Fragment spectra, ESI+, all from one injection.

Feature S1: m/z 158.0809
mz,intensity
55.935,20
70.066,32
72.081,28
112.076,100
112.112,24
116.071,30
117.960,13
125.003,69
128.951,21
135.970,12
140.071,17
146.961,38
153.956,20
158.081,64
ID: Likely N-acetylproline, CC(=O)N1CCCC1C(=O)O (C7H11NO3, [M+H]+). The spectrum may be mixed. Retention time: 8.3 min. Collision energy 30.

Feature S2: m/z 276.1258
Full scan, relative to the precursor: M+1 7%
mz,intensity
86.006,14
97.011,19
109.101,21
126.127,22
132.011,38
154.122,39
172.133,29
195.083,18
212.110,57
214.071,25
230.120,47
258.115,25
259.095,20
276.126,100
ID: [M+H]+ of C12H21NO4S; best candidate, uncertain: 2-(7-carboxyheptyl)-1,3-thiazolidine-4-carboxylic acid, O=C(O)CCCCCCCC1NC(C(=O)O)CS1. Class: Carboxylic acids and derivatives. Confidence 0.65. Retention time: 8.3 min. Collision energy 30.
Peak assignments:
  m/z 86.006 C3H4NS+ (C9H18O4 lost)
  m/z 97.011 C5H5S+ (C7H17NO4 lost)
  m/z 109.101 C8H13+ (C4H9NO4S lost)
  m/z 126.127 C8H16N+ (C4H6O4S lost)
  m/z 132.011 C4H6NO2S+ (C8H16O2 lost)
  m/z 154.122 C9H16NO+ (C3H6O3S lost)
  m/z 172.133 C9H18NO2+ (C3H4O2S lost)
  m/z 195.083 C11H15OS+ (CH7NO3 lost)
  m/z 212.110 C11H18NOS+ (CH2O2 + H2O lost)
  m/z 276.126 C12H22NO4S+ precursor
Candidates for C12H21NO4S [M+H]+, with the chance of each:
  2-(7-carboxyheptyl)-1,3-thiazolidine-4-carboxylic acid, O=C(O)CCCCCCCC1NC(C(=O)O)CS1 65%
  other 35%

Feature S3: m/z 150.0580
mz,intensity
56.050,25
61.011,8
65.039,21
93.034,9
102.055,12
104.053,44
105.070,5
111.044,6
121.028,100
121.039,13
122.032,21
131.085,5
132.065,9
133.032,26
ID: Precursor loses CH2O2 to 104.053. Fragments with one fitting formula: 102.055 C4H8NO2+. The spectrum may be mixed. Retention time: 8.3 min. Collision energy 30.

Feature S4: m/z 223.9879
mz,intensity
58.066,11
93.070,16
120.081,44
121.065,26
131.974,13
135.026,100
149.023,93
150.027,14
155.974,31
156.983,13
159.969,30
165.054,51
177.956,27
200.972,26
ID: Likely inorganic or metal-containing ion. A better scan would help confirm this. Confidence 0.78. The spectrum may be mixed. Retention time: 8.3 min. Collision energy 30.

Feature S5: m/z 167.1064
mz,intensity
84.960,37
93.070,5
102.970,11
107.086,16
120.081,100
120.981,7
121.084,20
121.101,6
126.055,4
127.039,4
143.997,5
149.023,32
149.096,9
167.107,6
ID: Fragments with one fitting formula: 149.096 C10H13O+, 121.101 C9H13+, 120.081 C8H10N+, 107.086 C8H11+. The spectrum may be mixed. Retention time: 8.3 min. Collision energy 30.

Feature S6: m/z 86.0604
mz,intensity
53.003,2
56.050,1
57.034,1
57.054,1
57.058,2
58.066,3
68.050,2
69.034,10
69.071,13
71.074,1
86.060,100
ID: C4H8NO+; most likely C4H7NO as [M+H]+. No structure assigned. Confidence 0.94. The spectrum may be mixed. Retention time: 8.3 min. Collision energy 30.
Peak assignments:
  m/z 56.050 C3H6N+ (CH2O lost)
  m/z 57.034 C3H5O+ (CH3N lost)
  m/z 58.066 C3H8N+ (CO lost)
  m/z 68.050 C4H6N+ (H2O lost)
  m/z 69.034 C4H5O+ (NH3 lost)
  m/z 86.060 C4H8NO+ precursor
Candidates, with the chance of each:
  2-Pyrrolidinone, OC1=NCCC1 as [M+H]+ 12%
  gamma-Aminobutyric acid, NCCCC(=O)O as [M+H-H2O]+ 4%
  other 84%

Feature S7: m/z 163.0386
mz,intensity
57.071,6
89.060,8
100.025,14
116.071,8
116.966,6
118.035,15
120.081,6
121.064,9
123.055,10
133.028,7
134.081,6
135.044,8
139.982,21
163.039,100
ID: Precursor loses CO to 135.044, CH2O to 133.028. Fragments with one fitting formula: 116.071 C5H10NO2+, 89.060 C4H9O2+. The spectrum may be mixed. Retention time: 8.3 min. Collision energy 30.

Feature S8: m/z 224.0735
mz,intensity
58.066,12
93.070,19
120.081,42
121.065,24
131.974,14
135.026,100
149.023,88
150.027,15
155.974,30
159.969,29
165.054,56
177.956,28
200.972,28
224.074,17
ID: C11H14NO2S+; most likely C11H13NO2S as [M+H]+. No structure assigned. The spectrum may be mixed. Retention time: 8.3 min. Collision energy 30.

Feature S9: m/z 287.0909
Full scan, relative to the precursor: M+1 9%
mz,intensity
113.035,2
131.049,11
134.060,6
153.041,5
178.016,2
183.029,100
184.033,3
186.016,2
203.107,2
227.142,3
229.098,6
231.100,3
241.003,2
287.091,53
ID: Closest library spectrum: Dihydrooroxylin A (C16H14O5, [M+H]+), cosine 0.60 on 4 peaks; too weak to name it. Retention time: 8.3 min. Collision energy 30.

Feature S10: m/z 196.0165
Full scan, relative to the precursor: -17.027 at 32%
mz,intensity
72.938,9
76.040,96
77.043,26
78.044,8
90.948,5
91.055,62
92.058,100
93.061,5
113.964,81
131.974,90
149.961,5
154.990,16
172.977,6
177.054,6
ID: Likely iron adduct ion: FeC6H10N3O+. Confidence 0.95. Retention time: 8.3 min. Collision energy 30.

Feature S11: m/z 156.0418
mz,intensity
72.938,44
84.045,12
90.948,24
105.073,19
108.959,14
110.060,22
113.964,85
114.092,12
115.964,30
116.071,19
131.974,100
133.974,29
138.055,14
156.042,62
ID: Tentative composition C8H7NNaO+. Another ion of the same compound would help confirm this. Much of the strong signal is not assigned to this ion. The spectrum may be mixed. Retention time: 8.3 min. Collision energy 30.

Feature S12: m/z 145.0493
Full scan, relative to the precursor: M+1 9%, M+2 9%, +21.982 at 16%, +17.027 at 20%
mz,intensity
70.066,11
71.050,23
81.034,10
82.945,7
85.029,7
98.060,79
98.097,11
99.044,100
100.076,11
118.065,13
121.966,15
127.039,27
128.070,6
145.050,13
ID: Precursor loses H2O to 127.039, CH2O2 to 99.044, C2H2O3 to 71.050. Fragments with one fitting formula: 127.039 C6H7O3+, 99.044 C5H7O2+, 85.029 C4H5O2+, 81.034 C5H5O+, 71.050 C4H7O+. Retention time: 8.4 min. Collision energy 30.

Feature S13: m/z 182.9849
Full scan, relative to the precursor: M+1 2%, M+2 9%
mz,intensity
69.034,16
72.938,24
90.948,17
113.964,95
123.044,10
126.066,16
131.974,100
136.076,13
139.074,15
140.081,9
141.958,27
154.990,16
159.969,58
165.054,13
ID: Likely iron adduct ion: FeC5H7N2O2+. Confidence 0.88. Retention time: 8.4 min. Collision energy 30.

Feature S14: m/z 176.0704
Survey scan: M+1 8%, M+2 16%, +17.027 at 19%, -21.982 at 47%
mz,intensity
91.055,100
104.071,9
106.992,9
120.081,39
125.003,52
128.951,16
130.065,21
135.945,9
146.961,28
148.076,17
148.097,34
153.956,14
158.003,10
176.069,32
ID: [M+H-H2O]+ of C10H11NO3; best candidate, uncertain: Phenylacetylglycine, O=C(O)CNC(=O)Cc1ccccc1. Another ion of the same compound would help confirm this. Confidence 0.55. Retention time: 8.4 min. Collision energy 30.
Peak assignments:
  m/z 91.055 C7H7+ (C3H3NO2 lost)
  m/z 120.081 C8H10N+ (C2O2 lost)
  m/z 130.065 C9H8N+ (CH2O2 lost)
  m/z 148.076 C9H10NO+ (CO lost)
  m/z 176.069 C10H10NO2+ precursor

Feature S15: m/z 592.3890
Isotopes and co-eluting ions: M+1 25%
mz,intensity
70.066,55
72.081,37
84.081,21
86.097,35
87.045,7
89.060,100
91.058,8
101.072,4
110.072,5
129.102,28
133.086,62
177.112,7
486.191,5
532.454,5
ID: Fragments with one fitting formula: 133.086 C6H13O3+, 129.102 C6H13N2O+, 110.072 C5H8N3+, 89.060 C4H9O2+, 87.045 C4H7O2+, 86.097 C5H12N+, 84.081 C5H10N+, 72.081 C4H10N+, 70.066 C4H8N+. Retention time: 8.4 min. Collision energy 30.

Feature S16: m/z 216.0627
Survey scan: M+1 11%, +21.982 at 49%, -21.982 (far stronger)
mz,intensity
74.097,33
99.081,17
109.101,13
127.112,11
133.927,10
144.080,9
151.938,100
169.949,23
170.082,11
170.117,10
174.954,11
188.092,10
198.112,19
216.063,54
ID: Ion formula C10H11NNaO3+; adduct and structure open. Another ion of the same compound would help confirm this. Much of the strong signal is not assigned to this ion. Retention time: 8.4 min. Collision energy 30.

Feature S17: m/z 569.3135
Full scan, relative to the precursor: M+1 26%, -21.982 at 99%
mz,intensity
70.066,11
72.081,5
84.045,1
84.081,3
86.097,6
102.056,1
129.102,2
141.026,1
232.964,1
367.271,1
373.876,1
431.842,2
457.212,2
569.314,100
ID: Fragments with one fitting formula: 129.102 C6H13N2O+, 102.056 C4H8NO2+, 86.097 C5H12N+, 84.081 C5H10N+, 84.045 C4H6NO+, 72.081 C4H10N+, 70.066 C4H8N+. Retention time: 8.4 min. Collision energy 30.

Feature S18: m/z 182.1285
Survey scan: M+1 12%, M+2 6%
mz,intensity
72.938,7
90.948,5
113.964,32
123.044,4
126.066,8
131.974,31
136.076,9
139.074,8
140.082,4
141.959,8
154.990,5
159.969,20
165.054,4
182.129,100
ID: Ion formula C9H16N3O+; adduct and structure open. Another ion of the same compound would help confirm this. Retention time: 8.4 min. Collision energy 30.

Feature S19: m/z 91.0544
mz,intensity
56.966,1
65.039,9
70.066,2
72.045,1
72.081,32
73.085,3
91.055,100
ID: Ion formula C7H7+; adduct and structure open. May be an in-source fragment. The spectrum may be mixed. Retention time: 8.4 min. Collision energy 30.

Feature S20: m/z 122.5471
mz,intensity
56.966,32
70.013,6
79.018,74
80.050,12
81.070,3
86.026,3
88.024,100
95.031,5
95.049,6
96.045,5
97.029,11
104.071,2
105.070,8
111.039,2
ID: Unassigned. The spectrum may be mixed. Retention time: 8.4 min. Collision energy 30.

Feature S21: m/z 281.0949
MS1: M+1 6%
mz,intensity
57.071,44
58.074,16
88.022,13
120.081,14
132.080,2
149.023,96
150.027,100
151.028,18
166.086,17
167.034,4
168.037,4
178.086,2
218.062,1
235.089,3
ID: Tentative composition C13H17N2O3S+. Another ion of the same compound would help confirm this. Confidence 0.67. Retention time: 8.4 min. Collision energy 30.
Peak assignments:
  m/z 57.071 C4H9+
  m/z 88.022 C3H6NS+ (C10H11NO3 lost)
  m/z 120.081 C8H10N+ (C5H7NO3S lost)
  m/z 149.023 C8H5O3+ (C5H12N2S lost)
  m/z 166.086 C9H12NO2+ (C4H5NOS lost)

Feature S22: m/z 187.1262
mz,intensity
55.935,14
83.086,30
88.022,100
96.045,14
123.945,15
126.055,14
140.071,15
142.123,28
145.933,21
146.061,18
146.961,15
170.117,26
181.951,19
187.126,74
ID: Fragments with one fitting formula: 83.086 C6H11+. The spectrum may be mixed. Retention time: 8.4 min. Collision energy 30.

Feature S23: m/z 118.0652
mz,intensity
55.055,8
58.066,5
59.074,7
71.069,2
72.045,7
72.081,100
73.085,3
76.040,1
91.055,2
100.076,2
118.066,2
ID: Ion formula C8H8N+; adduct and structure open. The spectrum may be mixed. Retention time: 8.4 min. Collision energy 30.

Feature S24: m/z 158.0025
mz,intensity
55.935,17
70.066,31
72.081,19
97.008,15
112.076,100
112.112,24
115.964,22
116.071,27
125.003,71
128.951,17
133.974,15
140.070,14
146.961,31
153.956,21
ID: Likely iron adduct ion: FeC5H10O2+. A better scan would help confirm this. Confidence 0.95. The spectrum may be mixed. Retention time: 8.4 min. Collision energy 30.

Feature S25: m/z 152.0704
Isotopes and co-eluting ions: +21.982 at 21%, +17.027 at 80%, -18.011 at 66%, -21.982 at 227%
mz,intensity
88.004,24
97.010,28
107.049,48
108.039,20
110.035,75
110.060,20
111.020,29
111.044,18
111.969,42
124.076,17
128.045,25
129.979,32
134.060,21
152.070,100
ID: C8H10NO2+; most likely C8H9NO2 as [M+H]+. No structure assigned. Retention time: 8.4 min. Collision energy 30.

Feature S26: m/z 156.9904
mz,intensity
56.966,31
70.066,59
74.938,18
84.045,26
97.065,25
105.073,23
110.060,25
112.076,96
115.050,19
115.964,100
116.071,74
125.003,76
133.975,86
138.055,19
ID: Unknown. The spectrum may be mixed. Retention time: 8.4 min. Collision energy 30.

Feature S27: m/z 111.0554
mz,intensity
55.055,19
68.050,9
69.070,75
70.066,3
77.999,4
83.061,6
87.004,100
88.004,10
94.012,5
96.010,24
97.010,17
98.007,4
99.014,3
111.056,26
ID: Tentative composition C5H7N2O+. The call may need more than this one scan. Much of the strong signal is not assigned to this ion. The spectrum may be mixed. Retention time: 8.4 min. Collision energy 30.

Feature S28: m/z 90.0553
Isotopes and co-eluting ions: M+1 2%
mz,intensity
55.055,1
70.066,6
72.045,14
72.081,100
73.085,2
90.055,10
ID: Ion formula C3H8NO2+; adduct and structure open. Much of the strong signal is not assigned to this ion. Retention time: 8.4 min. Collision energy 30.

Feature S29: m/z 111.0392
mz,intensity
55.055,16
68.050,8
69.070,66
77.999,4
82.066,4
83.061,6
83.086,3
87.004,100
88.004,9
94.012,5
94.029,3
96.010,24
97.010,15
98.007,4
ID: Unassigned. The spectrum may be mixed. Retention time: 8.4 min. Collision energy 30.

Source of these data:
Organism: Mus musculus
Instrument: Thermo Q Exactive Orbitrap
Study design: Mice underwent unilateral renal ischemia-reperfusion (UIR) or sham surgery, then received FG4592 or vehicle daily for 18 days. Kidney metabolomes at day 21 were compared to study the AKI to CKD transition and the effect of FG4592.
Material: kidney
Method: positive mode
Strain: C57BL/6
Treatment: unilateral ischemia-reperfusion (UIR)
Time: day 21 after surgery
Dataset: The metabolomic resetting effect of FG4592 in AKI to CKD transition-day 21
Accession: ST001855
